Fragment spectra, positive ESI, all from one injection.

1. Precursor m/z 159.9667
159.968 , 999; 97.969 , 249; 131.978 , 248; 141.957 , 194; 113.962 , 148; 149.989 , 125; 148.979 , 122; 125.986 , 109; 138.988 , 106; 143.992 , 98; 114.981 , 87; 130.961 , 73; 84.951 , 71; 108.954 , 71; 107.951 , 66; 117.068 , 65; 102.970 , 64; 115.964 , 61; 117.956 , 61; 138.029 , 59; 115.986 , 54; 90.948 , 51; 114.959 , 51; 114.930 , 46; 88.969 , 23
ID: Reads as inorganic or metal-containing ion. A better scan would help confirm this. RT 600 s.

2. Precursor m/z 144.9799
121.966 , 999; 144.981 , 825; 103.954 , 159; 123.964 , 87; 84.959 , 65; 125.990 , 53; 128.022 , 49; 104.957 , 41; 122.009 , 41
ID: Reads as inorganic or metal-containing ion. RT 597 s.

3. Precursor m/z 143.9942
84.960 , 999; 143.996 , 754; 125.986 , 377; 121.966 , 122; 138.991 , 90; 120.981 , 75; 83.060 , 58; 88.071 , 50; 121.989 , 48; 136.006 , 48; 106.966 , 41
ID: Reads as inorganic or metal-containing ion. RT 599 s.

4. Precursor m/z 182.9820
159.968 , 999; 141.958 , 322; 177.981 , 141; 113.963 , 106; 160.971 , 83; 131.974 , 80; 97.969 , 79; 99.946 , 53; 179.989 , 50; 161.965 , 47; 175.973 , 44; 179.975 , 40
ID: Reads as inorganic or metal-containing ion. RT 601 s.

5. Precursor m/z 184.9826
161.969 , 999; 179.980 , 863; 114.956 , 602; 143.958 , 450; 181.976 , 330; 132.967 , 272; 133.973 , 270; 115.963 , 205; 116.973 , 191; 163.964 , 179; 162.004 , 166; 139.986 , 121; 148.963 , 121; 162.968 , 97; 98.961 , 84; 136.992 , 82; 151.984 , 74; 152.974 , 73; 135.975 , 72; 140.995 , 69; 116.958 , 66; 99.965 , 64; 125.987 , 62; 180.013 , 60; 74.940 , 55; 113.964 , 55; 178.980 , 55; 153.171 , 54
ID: Reads as inorganic or metal-containing ion. RT 599 s.

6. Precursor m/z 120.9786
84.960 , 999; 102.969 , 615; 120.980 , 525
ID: Reads as inorganic or metal-containing ion. RT 599 s.

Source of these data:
Organism or sample type: Homo sapiens
Acquired on: maXis
Sample: clinical group: healthy; extract: ethanol-water 1:1; material: facial skin swab; method: C18 reverse phase, ESI positive, maXis
Study: Shiseido skin samples
